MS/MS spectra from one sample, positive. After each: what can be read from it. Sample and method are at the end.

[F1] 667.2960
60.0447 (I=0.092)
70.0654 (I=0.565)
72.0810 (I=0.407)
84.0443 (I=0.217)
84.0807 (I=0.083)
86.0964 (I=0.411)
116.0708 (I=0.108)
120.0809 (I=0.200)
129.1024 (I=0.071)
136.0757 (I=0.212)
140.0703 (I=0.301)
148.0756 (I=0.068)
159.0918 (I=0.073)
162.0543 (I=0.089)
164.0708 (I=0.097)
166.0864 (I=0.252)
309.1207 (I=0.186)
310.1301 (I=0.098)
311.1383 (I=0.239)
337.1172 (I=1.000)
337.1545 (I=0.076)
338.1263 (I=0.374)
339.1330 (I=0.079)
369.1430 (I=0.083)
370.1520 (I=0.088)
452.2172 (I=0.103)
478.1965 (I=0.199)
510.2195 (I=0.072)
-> Best ion formula, uncertain: C34H43N4O10+. This scan alone may not settle the call. Estimated probability 0.71. tR 193 s.
Annotated peaks: m/z 60.0447 C2H6NO+; m/z 70.0654 C4H8N+; m/z 72.0810 C4H10N+; m/z 84.0443 C4H6NO+; m/z 84.0807 C5H10N+; m/z 86.0964 C5H12N+; m/z 116.0708 C5H10NO2+; m/z 120.0809 C8H10N+; m/z 129.1024 C6H13N2O+; m/z 136.0757 C8H10NO+; m/z 140.0703 C7H10NO2+; m/z 148.0756 C9H10NO+; m/z 159.0918 C10H11N2+; m/z 162.0543 C9H8NO2+; m/z 164.0708 C9H10NO2+; m/z 166.0864 C9H12NO2+; m/z 309.1207 C15H19NO6+•; m/z 311.1383 C18H19N2O3+; m/z 337.1172 C19H17N2O4+; m/z 337.1545 C20H21N2O3+; m/z 338.1263 C19H18N2O4+•; m/z 339.1330 C19H19N2O4+; m/z 369.1430 C20H21N2O5+; m/z 452.2172 C25H30N3O5+; m/z 478.1965 C26H28N3O6+

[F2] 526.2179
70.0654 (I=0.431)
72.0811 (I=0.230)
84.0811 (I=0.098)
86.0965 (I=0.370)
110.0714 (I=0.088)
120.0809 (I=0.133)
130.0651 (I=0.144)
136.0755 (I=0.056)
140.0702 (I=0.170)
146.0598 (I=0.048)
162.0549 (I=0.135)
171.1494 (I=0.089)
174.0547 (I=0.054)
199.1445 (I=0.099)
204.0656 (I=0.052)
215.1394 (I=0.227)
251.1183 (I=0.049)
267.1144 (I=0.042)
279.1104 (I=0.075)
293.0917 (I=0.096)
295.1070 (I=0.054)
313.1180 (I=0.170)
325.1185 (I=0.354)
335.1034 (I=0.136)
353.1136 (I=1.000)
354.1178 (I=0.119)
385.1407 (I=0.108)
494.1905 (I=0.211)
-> Best ion formula, uncertain: C27H32N3O8+. Estimated probability 0.53. tR 193 s.
Annotated peaks: m/z 70.0654 C4H8N+; m/z 72.0811 C4H10N+; m/z 84.0811 C5H10N+; m/z 86.0965 C5H12N+; m/z 110.0714 C5H8N3+; m/z 120.0809 C8H10N+; m/z 130.0651 C9H8N+; m/z 136.0755 C8H10NO+; m/z 140.0702 C7H10NO2+; m/z 146.0598 C9H8NO+; m/z 162.0549 C9H8NO2+; m/z 171.1494 C9H19N2O+; m/z 174.0547 C10H8NO2+; m/z 199.1445 C10H19N2O2+; m/z 204.0656 C11H10NO3+; m/z 215.1394 C10H19N2O3+; m/z 251.1183 C16H15N2O+; m/z 293.0917 C17H13N2O3+; m/z 295.1070 C17H15N2O3+; m/z 313.1180 C17H17N2O4+; m/z 325.1185 C18H17N2O4+; m/z 335.1034 C19H15N2O4+; m/z 353.1136 C19H17N2O5+; m/z 385.1407 C20H21N2O6+; m/z 494.1905 C26H28N3O7+

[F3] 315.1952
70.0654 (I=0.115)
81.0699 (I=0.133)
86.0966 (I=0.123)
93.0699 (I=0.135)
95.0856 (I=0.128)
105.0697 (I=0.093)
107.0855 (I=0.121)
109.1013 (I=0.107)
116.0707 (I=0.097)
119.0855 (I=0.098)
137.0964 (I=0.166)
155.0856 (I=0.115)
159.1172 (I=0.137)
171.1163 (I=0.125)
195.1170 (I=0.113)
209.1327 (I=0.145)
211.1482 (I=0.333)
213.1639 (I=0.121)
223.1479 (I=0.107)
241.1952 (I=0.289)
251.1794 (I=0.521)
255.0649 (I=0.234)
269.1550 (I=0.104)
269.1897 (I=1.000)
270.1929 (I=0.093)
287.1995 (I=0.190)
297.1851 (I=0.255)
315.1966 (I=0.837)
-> Precursor loses H2O to 297.1851, CH2O2 to 269.1897, CH2O2 + H2O to 251.1794, C2H2O3 to 241.1952. Low-mass fragments fit 171.1163 C13H15+, 159.1172 C12H15+, 155.0856 C12H11+, 137.0964 C9H13O+, 119.0855 C9H11+, 109.1013 C8H13+, 107.0855 C8H11+, 105.0697 C8H9+, 95.0856 C7H11+, 93.0699 C7H9+, 86.0966 C5H12N+, 81.0699 C6H9+, 70.0654 C4H8N+. tR 194 s.

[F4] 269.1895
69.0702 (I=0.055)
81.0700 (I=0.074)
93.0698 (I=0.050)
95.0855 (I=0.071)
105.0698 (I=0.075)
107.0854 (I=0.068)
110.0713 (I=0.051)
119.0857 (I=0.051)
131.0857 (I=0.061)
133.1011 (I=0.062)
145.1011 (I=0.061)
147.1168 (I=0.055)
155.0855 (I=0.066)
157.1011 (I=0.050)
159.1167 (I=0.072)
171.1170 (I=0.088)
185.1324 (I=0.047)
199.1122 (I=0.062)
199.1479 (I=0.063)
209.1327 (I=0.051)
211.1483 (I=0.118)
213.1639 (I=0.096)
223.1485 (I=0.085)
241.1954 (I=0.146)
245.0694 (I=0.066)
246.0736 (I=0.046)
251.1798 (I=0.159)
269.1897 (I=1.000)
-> Precursor loses H2O to 251.1798, CO to 241.1954, C2H6O to 223.1485. Low-mass fragments fit 171.1170 C13H15+, 159.1167 C12H15+, 157.1011 C12H13+, 155.0855 C12H11+, 147.1168 C11H15+, 145.1011 C11H13+, 133.1011 C10H13+, 131.0857 C10H11+, 119.0857 C9H11+, 107.0854 C8H11+, 105.0698 C8H9+, 95.0855 C7H11+, 93.0698 C7H9+, 81.0700 C6H9+, 69.0702 C5H9+. tR 194 s.

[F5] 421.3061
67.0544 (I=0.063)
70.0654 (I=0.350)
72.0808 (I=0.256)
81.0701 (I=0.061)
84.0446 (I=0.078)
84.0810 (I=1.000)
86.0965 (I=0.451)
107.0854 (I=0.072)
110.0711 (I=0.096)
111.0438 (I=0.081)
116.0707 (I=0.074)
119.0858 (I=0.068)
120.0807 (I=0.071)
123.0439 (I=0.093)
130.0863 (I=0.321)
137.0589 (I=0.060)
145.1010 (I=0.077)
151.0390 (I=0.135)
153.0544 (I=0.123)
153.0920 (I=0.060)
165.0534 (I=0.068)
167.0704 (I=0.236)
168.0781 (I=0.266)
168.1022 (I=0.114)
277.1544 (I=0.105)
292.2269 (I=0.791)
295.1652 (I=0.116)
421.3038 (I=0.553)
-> Best ion formula, uncertain: C24H41N2O4+. This scan alone may not settle the call. Estimated probability 0.71. tR 197 s.
Annotated peaks: m/z 67.0544 C5H7+; m/z 70.0654 C4H8N+; m/z 72.0808 C4H10N+; m/z 81.0701 C6H9+; m/z 84.0446 C4H6NO+; m/z 84.0810 C5H10N+; m/z 86.0965 C5H12N+; m/z 107.0854 C8H11+; m/z 111.0438 C6H7O2+; m/z 116.0707 C5H10NO2+; m/z 119.0858 C9H11+; m/z 120.0807 C8H10N+; m/z 123.0439 C7H7O2+; m/z 130.0863 C6H12NO2+; m/z 137.0589 C8H9O2+; m/z 145.1010 C11H13+; m/z 151.0390 C8H7O3+; m/z 153.0544 C8H9O3+; m/z 153.0920 C9H13O2+; m/z 167.0704 C9H11O3+; m/z 168.0781 C9H12O3+•; m/z 168.1022 C9H14NO2+; m/z 277.1544 C15H21N2O3+; m/z 292.2269 C18H30NO2+; m/z 295.1652 C15H23N2O4+; m/z 421.3038 precursor

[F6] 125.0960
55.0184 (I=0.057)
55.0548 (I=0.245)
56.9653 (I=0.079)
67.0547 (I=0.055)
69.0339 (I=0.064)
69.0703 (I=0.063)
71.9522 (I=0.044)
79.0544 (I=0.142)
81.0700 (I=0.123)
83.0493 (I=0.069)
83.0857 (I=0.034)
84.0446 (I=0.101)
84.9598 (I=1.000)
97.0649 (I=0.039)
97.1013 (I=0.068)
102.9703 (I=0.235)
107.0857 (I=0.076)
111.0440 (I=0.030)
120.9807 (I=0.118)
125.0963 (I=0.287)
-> Likely formula C8H12O ([M+H]+, ion C8H13O+). Some main peaks are unassigned, so the spectrum may be mixed. tR 197 s.

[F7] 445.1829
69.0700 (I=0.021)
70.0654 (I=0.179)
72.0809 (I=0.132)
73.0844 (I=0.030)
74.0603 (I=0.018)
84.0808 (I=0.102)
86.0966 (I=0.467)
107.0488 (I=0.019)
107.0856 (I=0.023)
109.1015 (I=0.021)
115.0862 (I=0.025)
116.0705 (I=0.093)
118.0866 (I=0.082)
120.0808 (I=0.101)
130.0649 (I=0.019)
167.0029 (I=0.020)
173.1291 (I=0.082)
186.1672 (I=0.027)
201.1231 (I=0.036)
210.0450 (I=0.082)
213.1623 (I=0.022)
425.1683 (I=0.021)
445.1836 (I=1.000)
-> Low-mass fragments fit 120.0808 C8H10N+, 118.0866 C5H12NO2+, 116.0705 C5H10NO2+, 115.0862 C5H11N2O+, 86.0966 C5H12N+, 84.0808 C5H10N+, 72.0809 C4H10N+, 70.0654 C4H8N+. tR 197 s.

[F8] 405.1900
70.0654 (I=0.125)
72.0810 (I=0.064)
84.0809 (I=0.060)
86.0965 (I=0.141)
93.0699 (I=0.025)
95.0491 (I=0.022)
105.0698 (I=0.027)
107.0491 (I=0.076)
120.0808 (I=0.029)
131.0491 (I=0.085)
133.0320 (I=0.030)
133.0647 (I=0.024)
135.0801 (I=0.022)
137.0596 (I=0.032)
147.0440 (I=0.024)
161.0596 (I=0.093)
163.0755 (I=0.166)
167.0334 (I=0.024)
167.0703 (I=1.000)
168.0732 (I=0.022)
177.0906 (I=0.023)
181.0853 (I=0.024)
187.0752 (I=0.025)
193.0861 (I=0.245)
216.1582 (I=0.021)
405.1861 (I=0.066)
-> Low-mass fragments fit 107.0491 C7H7O+, 86.0965 C5H12N+, 84.0809 C5H10N+, 72.0810 C4H10N+, 70.0654 C4H8N+. tR 198 s.

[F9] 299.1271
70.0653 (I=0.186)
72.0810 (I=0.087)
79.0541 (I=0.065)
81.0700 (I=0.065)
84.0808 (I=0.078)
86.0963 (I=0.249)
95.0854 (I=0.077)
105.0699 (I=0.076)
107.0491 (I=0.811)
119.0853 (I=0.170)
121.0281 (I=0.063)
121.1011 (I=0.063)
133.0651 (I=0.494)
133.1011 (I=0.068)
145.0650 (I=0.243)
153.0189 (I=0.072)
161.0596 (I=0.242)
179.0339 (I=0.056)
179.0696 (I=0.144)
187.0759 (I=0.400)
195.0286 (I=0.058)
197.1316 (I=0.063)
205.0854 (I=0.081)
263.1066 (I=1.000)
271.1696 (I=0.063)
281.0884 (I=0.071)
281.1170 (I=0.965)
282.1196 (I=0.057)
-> Precursor loses H2O to 281.1170, 2 H2O to 263.1066. Low-mass fragments fit 133.1011 C10H13+, 121.1011 C9H13+, 119.0853 C9H11+, 107.0491 C7H7O+, 105.0699 C8H9+, 95.0854 C7H11+, 86.0963 C5H12N+, 84.0808 C5H10N+, 81.0700 C6H9+, 79.0541 C6H7+, 72.0810 C4H10N+, 70.0653 C4H8N+. tR 198 s.

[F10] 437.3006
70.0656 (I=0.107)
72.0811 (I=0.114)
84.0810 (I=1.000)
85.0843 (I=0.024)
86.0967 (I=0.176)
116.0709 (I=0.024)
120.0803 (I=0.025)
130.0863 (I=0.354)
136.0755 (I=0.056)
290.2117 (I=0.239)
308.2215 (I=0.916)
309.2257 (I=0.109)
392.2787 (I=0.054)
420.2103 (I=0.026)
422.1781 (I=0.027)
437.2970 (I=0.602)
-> Formula candidates: C24H41N2O5+ 0.90. The first would be C24H40N2O5 as [M+H]+. Under C24H41N2O5+: fragments: 392.2787 C23H38NO4+, 308.2215 C18H30NO3+, 290.2117 C18H28NO2+, 136.0755 C8H10NO+, 130.0863 C6H12NO2+, 86.0967 C5H12N+, 84.0810 C5H10N+, 72.0811 C4H10N+, 70.0656 C4H8N+. tR 198 s.

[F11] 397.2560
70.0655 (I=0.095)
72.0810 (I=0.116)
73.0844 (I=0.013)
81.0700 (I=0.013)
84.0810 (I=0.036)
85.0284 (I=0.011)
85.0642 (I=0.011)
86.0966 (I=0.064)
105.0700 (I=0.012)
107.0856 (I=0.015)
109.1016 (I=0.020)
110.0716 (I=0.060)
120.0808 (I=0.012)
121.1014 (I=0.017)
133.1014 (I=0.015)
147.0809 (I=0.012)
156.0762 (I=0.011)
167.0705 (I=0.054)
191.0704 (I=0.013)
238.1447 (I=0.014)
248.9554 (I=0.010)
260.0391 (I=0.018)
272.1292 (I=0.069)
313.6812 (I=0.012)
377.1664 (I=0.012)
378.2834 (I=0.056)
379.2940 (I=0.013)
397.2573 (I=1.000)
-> Best ion formula, uncertain: C18H33N6O4+. This spectrum alone may not be enough to confirm it. Estimated probability 0.58. tR 200 s.
Annotated peaks: m/z 70.0655 C4H8N+; m/z 72.0810 C4H10N+; m/z 81.0700 C6H9+; m/z 84.0810 C5H10N+; m/z 85.0284 C4H5O2+; m/z 85.0642 C5H9O+; m/z 86.0966 C5H12N+; m/z 105.0700 C8H9+; m/z 107.0856 C8H11+; m/z 109.1016 C8H13+; m/z 110.0716 C5H8N3+; m/z 120.0808 C8H10N+; m/z 121.1014 C9H13+; m/z 133.1014 C10H13+; m/z 147.0809 C10H11O+; m/z 156.0762 C6H10N3O2+; m/z 167.0705 C9H11O3+; m/z 191.0704 C11H11O3+; m/z 238.1447 C13H20NO3+; m/z 397.2573 precursor

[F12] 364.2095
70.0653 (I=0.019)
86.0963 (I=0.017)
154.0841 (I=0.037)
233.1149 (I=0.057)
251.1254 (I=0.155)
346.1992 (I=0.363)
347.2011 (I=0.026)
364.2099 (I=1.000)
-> Likely formula C18H31NO5 ([M+Na]+, ion C18H31NNaO5+). Estimated probability 0.80. tR 201 s.
Annotated peaks: m/z 70.0653 C4H8N+; m/z 86.0963 C5H12N+; m/z 154.0841 C6H13NNaO2+; m/z 233.1149 C12H18NaO3+; m/z 251.1254 C12H20NaO4+; m/z 346.1992 C18H29NNaO4+; m/z 364.2099 precursor

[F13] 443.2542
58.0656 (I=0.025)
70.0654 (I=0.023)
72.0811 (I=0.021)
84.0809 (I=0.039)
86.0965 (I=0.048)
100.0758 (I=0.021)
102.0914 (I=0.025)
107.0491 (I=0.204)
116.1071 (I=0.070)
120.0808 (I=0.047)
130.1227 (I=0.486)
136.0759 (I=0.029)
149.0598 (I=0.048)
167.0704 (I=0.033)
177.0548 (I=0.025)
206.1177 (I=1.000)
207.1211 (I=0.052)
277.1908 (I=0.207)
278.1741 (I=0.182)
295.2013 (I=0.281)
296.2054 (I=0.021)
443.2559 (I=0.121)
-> Likely formula C25H34N2O5 ([M+H]+, ion C25H35N2O5+). Estimated probability 0.81. tR 201 s.
Ranked candidates for C25H34N2O5 [M+H]+: 0.18 O=C(CCc1ccc(O)cc1)NCCCN(CCCCO)C(=O)CCc1ccc(O)cc1 (in silico); 0.82 other
Annotated peaks: m/z 86.0965 C5H12N+; m/z 107.0491 C7H7O+; m/z 116.1071 C6H14NO+; m/z 120.0808 C8H10N+; m/z 130.1227 C7H16NO+; m/z 149.0598 C9H9O2+; m/z 206.1177 C12H16NO2+; m/z 277.1908 C16H25N2O2+; m/z 278.1741 C16H24NO3+; m/z 295.2013 C16H27N2O3+; m/z 443.2559 precursor

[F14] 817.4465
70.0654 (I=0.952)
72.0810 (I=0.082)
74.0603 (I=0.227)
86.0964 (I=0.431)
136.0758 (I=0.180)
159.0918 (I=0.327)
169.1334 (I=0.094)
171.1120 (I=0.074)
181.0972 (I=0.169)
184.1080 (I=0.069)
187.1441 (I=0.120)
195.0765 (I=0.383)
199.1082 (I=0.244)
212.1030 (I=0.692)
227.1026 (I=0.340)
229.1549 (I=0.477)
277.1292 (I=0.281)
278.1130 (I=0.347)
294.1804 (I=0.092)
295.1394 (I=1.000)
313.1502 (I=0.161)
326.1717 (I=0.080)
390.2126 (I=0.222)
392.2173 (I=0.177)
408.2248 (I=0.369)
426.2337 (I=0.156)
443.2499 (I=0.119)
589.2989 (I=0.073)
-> Best ion formula, uncertain: C39H61N8O11+. Estimated probability 0.56. tR 201 s.
Annotated peaks: m/z 70.0654 C4H8N+; m/z 72.0810 C4H10N+; m/z 74.0603 C3H8NO+; m/z 86.0964 C5H12N+; m/z 136.0758 C8H10NO+; m/z 159.0918 C10H11N2+; m/z 169.1334 C9H17N2O+; m/z 171.1120 C8H15N2O2+; m/z 181.0972 C9H13N2O2+; m/z 184.1080 C8H14N3O2+; m/z 187.1441 C9H19N2O2+; m/z 195.0765 C9H11N2O3+; m/z 199.1082 C9H15N2O3+; m/z 212.1030 C9H14N3O3+; m/z 227.1026 C10H15N2O4+; m/z 229.1549 C11H21N2O3+; m/z 278.1130 C13H16N3O4+; m/z 294.1804 C15H24N3O3+; m/z 392.2173 C20H30N3O5+; m/z 408.2248 C19H30N5O5+

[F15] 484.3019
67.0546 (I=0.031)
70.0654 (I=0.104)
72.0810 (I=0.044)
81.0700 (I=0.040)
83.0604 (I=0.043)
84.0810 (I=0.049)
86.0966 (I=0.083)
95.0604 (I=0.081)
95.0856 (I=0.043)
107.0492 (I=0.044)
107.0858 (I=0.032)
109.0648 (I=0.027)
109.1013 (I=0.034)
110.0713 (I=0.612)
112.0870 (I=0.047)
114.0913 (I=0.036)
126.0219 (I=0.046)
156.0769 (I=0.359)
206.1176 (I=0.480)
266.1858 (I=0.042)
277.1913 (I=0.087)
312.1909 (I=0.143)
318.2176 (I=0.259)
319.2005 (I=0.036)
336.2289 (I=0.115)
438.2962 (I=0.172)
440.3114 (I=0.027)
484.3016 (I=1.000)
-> Best ion formula, uncertain: C24H42N3O7+. This scan alone may not settle the call. Estimated probability 0.56. tR 201 s.
Annotated peaks: m/z 67.0546 C5H7+; m/z 70.0654 C4H8N+; m/z 72.0810 C4H10N+; m/z 81.0700 C6H9+; m/z 83.0604 C4H7N2+; m/z 84.0810 C5H10N+; m/z 86.0966 C5H12N+; m/z 95.0604 C5H7N2+; m/z 95.0856 C7H11+; m/z 107.0492 C7H7O+; m/z 107.0858 C8H11+; m/z 109.0648 C7H9O+; m/z 109.1013 C8H13+; m/z 110.0713 C5H8N3+; m/z 112.0870 C5H10N3+; m/z 114.0913 C6H12NO+; m/z 156.0769 C6H10N3O2+; m/z 206.1176 C12H16NO2+; m/z 266.1858 C14H24N3O2+; m/z 277.1913 C16H25N2O2+; m/z 312.1909 C15H26N3O4+; m/z 318.2176 C18H28N3O2+; m/z 319.2005 C18H27N2O3+; m/z 336.2289 C18H30N3O3+; m/z 438.2962 C23H40N3O5+; m/z 440.3114 C23H42N3O5+; m/z 484.3016 precursor

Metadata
Species: Homo sapiens
MS platform: Q Exactive
Study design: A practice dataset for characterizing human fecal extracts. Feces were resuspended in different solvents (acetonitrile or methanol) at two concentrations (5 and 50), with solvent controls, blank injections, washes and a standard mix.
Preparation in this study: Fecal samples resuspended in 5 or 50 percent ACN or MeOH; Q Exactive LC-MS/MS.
Material: feces
Extract: 50% acetonitrile
Data set: Fecal characterization test dataset
Accession: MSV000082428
